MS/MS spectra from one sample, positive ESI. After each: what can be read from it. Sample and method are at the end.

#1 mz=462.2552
116.073	17.75 <C5H10NO2+>
122.063	8.18
188.096	100.00
189.100	11.29
206.108	20.51
212.132	28.00
230.146	10.73
235.149	54.74
237.165	12.45
255.179	8.23
263.146	32.28
265.162	19.86
283.172	99.37
284.173	14.26
293.159	10.34 <C13H25O7+>
301.181	27.10
311.170	14.14
378.208	16.63
Annotation?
Best ion formula, uncertain: C19H36N5O8+. Another ion of the same compound would help confirm this. Retention 2.2 min.

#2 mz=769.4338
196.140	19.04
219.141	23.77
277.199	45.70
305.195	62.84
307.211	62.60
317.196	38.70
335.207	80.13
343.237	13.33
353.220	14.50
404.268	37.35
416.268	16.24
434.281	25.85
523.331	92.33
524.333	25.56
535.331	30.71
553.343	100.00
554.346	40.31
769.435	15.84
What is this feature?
Formula: undetermined. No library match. Retention 2.8 min.

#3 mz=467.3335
130.067	2.81
132.082	5.17 <C9H10N+>
144.083	3.07
146.062	15.59 <C9H8NO+>
159.094	33.25 <C10H11N2+>
160.098	3.90
188.073	100.00 <C11H10NO2+>
189.076	12.46
205.100	11.88
309.283	7.35 <C20H37O2+>
310.284	2.21
366.340	9.16
367.344	3.29
421.324	2.00
465.338	3.05
Annotation?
Tentatively the lipid FA 18:2 amide of tryptophan (C29H42N2O3, [M+H]+). Retention 7.9 min.

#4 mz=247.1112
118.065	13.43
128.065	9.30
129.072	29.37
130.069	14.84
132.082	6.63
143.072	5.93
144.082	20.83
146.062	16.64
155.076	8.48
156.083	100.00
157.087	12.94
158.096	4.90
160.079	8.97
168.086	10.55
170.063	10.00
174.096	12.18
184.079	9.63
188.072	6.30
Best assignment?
Ranked ion formulas (unconfirmed): C10H19N2O3S+ (score 0.65, explains 96%). The first would be C10H18N2O3S as [M+H]+. If C10H19N2O3S+: main product ions: 184.079 C9H14NOS+, 174.096 C8H16NOS+, 170.063 C8H12NOS+, 168.086 C9H14NS+, 160.079 C7H14NOS+, 156.083 C8H14NS+, 144.082 C10H10N+, 143.072 C7H11O3+, 132.082 C9H10N+, 130.069 C6H12NS+, 129.072 C10H9+, 118.065 C8H8N+. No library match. Retention 1.5 min.

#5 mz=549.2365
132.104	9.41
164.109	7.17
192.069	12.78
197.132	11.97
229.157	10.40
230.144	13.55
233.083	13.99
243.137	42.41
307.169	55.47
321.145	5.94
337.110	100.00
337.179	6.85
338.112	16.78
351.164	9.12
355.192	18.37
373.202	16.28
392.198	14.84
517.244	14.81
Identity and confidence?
Losses from the precursor: C6H8O6 to 373.202. Formula: undetermined. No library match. Retention 1.5 min.

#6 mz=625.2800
155.079	3.50
181.058	100.00
182.062	10.85
193.095	3.46
199.069	5.81
247.145	3.50
265.156	17.88 <C14H21N2O3+>
266.160	3.29
325.108	5.22
343.120	6.71 <C19H19O6+>
478.014	2.78
540.034	7.17
558.046	2.91
622.059	62.60
623.064	15.73
Which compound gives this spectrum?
Best ion formula, uncertain: C33H41N2O10+. Another ion of the same compound would help confirm this. Retention 3.8 min.

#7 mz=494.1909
105.034	2.85
144.082	2.78
149.064	3.04
155.042	3.79
156.029	5.89
230.144	4.80
253.050	3.30
270.071	7.01
290.149	9.76
337.107	100.00
338.113	11.00
362.137	10.13
363.143	3.38
380.146	6.54
381.153	3.24
477.163	7.09 <C19H26N4NaO9+>
478.178	2.83
494.190	19.96 <C19H29N5NaO9+ precursor>
Best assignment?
Best ion formula, uncertain: C19H29N5NaO9+. Retention 1.1 min.

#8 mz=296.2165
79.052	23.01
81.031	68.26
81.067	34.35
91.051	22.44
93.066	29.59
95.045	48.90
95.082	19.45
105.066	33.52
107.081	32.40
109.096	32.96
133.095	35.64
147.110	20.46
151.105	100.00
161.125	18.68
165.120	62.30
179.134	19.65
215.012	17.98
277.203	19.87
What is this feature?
Formula: undetermined. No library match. Retention 6.8 min.

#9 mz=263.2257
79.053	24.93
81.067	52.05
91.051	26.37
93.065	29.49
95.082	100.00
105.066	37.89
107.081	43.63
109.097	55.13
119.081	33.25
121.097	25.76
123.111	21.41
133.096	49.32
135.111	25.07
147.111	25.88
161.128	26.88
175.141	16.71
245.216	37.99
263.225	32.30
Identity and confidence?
Losses from the precursor: H2O to 245.216. Formula: undetermined. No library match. Retention 6.8 min.

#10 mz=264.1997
91.056	19.68 <C7H7+>
93.071	12.65 <C7H9+>
95.052	10.04
103.057	7.15
105.047	8.68
121.040	4.43
121.066	100.00 <C8H9O+>
122.071	11.57
What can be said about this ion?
Best ion formula, uncertain: C16H26NO2+. Retention 5.3 min.

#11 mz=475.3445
93.073	2.13
105.034	17.44 <C7H5O+>
135.118	3.76
149.060	76.71 <C9H9O2+>
150.063	7.66
195.098	2.94
217.150	2.24
309.280	100.00 <C20H37O2+>
310.282	18.82
311.287	3.45
313.272	2.55
455.372	2.75
473.310	3.23
473.364	2.58
Annotation?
[M+H]+ of C29H46O5; a weak lead is 2-[2-[(Z)-octadec-9-enoyl]oxyethoxy]ethyl benzoate, CCCCCCCCC=CCCCCCCCC(=O)OCCOCCOC(=O)c1ccccc1 or something close to it. Retention 8.6 min.
Chance of each structure for C29H46O5 [M+H]+: 2-[2-[(Z)-octadec-9-enoyl]oxyethoxy]ethyl benzoate, CCCCCCCCC=CCCCCCCCC(=O)OCCOCCOC(=O)c1ccccc1: 42%; other: 58%

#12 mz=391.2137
86.099	5.82 <C5H12N+>
116.072	8.86 <C5H10NO2+>
129.104	9.90 <C6H13N2O+>
150.093	21.00 <C9H12NO+>
164.110	10.52
180.106	7.34
182.120	5.81 <C10H16NO2+>
198.117	9.67
212.132	18.54
216.126	20.18 <C10H18NO4+>
230.142	100.00
231.145	11.60
248.154	7.62
307.171	22.72
309.186	30.37
339.194	6.26
355.192	21.98
373.203	6.82
Best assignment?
Ion C17H31N2O8+, likely [M+H]+ of C17H30N2O8; structure open. Retention 1.6 min.
Chance of each structure for C17H30N2O8 [M+H]+: CC(C)CC(NCC(=O)C(O)C(O)C(O)CO)C(=O)N1CCCC1C(=O)O (in silico): 17%; CCC(C)C(NCC(=O)C(O)C(O)C(O)CO)C(=O)N1CCCC1C(=O)O (in silico): 3%; other: 80%

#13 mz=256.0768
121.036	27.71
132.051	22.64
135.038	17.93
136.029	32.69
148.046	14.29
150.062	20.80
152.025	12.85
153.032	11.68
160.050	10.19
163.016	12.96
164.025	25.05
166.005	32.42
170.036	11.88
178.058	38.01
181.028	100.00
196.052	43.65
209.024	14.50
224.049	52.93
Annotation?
Losses from the precursor: CH4O to 224.049. Formula: undetermined. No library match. Retention 3.9 min.

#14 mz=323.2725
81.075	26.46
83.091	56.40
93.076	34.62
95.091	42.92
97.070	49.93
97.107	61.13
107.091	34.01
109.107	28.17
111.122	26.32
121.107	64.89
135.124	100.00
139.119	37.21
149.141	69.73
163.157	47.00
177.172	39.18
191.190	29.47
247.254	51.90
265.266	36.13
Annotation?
Formula: undetermined. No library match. Retention 7.2 min.

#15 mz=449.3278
105.034	9.63 <C7H5O+>
149.060	54.49 <C9H9O2+>
150.061	5.16
187.035	4.42
283.264	100.00 <C18H35O2+>
284.270	15.38
447.286	5.20
What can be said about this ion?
[M+H]+ of C27H44O5; probably 2-(2-hexadecanoyloxyethoxy)ethyl benzoate, CCCCCCCCCCCCCCCC(=O)OCCOCCOC(=O)c1ccccc1 or a near isomer. Retention 9.6 min.
Chance of each structure for C27H44O5 [M+H]+: 2-(2-hexadecanoyloxyethoxy)ethyl benzoate, CCCCCCCCCCCCCCCC(=O)OCCOCCOC(=O)c1ccccc1: 70%; other: 30%

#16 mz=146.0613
77.041	14.17
89.041	6.47
91.055	77.05 <C7H7+>
92.059	5.96
95.050	27.10
103.055	6.68 <C8H7+>
105.036	63.28
115.055	21.14
116.058	18.31
117.059	100.00
118.066	78.56 <C8H8N+>
128.048	5.52 <C9H6N+>
143.074	39.60
144.081	49.78
146.064	6.54
Which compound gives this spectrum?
Composition C9H8NO+; not identified further. A better scan would help confirm this. Retention 0.9 min.

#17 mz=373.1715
121.072	11.15
145.084	8.09
146.068	8.92
149.068	15.27
188.083	10.64
197.070	19.87
198.077	100.00
199.080	14.77
214.073	59.67
232.084	68.90
233.083	8.34 <C11H10FN4O+>
241.085	10.16 <C15H13O3+>
242.067	8.95
260.081	34.01
309.150	9.14 <C18H18FN4+>
327.162	17.26 <C18H20FN4O+>
355.160	93.80 <C19H20FN4O2+>
356.163	13.01
Best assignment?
Best ion formula, uncertain: C19H22FN4O3+. Retention 4.1 min.

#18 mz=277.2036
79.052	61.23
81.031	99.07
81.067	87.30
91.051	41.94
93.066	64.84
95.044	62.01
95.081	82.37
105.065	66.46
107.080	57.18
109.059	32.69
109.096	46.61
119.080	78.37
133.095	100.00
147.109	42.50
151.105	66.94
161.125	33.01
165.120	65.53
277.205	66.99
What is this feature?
Formula: undetermined. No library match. Retention 6.8 min.

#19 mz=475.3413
83.087	2.73
105.034	14.79 <C7H5O+>
109.102	2.08
121.101	3.58
149.060	100.00 <C9H9O2+>
150.062	11.07
217.120	2.37
309.280	81.69 <C20H37O2+>
310.283	21.91
311.283	2.28
473.350	3.52
Best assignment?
[M+H]+ of C29H46O5; a weak lead is 2-[2-[(Z)-octadec-9-enoyl]oxyethoxy]ethyl benzoate, CCCCCCCCC=CCCCCCCCC(=O)OCCOCCOC(=O)c1ccccc1 or something close to it. Retention 9.7 min.
Chance of each structure for C29H46O5 [M+H]+: 2-[2-[(Z)-octadec-9-enoyl]oxyethoxy]ethyl benzoate, CCCCCCCCC=CCCCCCCCC(=O)OCCOCCOC(=O)c1ccccc1: 53%; other: 47%

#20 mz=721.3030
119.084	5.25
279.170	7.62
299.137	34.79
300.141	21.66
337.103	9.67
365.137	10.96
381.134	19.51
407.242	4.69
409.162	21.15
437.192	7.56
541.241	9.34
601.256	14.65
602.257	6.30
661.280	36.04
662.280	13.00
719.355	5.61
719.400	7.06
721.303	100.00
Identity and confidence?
Losses from the precursor: C2H4O2 to 661.280, C6H12O6 to 541.241. Formula: undetermined. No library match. Retention 5.8 min.

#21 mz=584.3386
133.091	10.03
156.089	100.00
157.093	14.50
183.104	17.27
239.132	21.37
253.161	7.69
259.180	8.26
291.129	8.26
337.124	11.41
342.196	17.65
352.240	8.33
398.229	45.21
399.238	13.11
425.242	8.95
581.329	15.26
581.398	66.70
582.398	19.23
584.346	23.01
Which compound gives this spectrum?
Best ion formula, uncertain: C30H50NO10+. A better scan would help confirm this. Some main peaks are unassigned, so the spectrum may be mixed. Retention 4.4 min.

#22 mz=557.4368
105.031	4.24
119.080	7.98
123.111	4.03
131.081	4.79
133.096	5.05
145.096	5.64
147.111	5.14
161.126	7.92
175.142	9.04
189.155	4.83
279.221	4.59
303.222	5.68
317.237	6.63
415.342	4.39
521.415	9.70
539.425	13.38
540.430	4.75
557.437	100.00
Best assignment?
Losses from the precursor: H2O to 539.425, 2 H2O to 521.415. Low-mass fragments fit 145.096 C6H13N2O2+, 119.080 C4H11N2O2+. Formula: undetermined. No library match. Retention 6.6 min.

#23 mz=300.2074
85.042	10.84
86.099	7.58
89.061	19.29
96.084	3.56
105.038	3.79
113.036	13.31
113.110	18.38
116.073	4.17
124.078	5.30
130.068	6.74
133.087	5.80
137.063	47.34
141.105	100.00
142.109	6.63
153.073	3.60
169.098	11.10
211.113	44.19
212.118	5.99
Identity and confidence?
Low-mass fragments fit 124.078 C7H10NO+, 89.061 C4H9O2+, 86.099 C5H12N+. Formula: undetermined. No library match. Retention 2.1 min.

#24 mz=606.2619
72.082	16.26 <C4H10N+>
75.045	3.71
85.030	5.51 <C4H5O2+>
91.039	4.10 <C3H7O3+>
111.044	2.90
116.071	6.48 <C5H10NO2+>
118.087	100.00 <C5H12NO2+>
119.089	6.84
127.040	6.03 <C6H7O3+>
129.056	6.49 <C6H9O3+>
138.055	3.68
145.050	18.88 <C6H9O4+>
147.066	6.94 <C6H11O4+>
163.060	29.79 <C6H11O5+>
204.087	2.78
255.085	2.99
273.097	2.64
325.112	2.86
Best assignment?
Best ion formula, uncertain: C23H44NO17+. Retention 0.3 min.

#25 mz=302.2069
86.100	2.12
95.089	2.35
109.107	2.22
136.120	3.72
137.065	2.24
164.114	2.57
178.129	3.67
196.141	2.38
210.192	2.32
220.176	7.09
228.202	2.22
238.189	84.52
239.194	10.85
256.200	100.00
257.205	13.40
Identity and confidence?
Losses from the precursor: CH2O2 to 256.200, CH2O2 + H2O to 238.189. Formula: undetermined. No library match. Retention 3.1 min.

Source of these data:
Organism: Homo sapiens
MS platform: maXis
Preparation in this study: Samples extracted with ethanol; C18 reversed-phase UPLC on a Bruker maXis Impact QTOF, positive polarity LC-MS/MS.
Method: C18 RP-UPLC maXis Impact positive mode
Clinical group: healthy late preterm infant
Material: feces
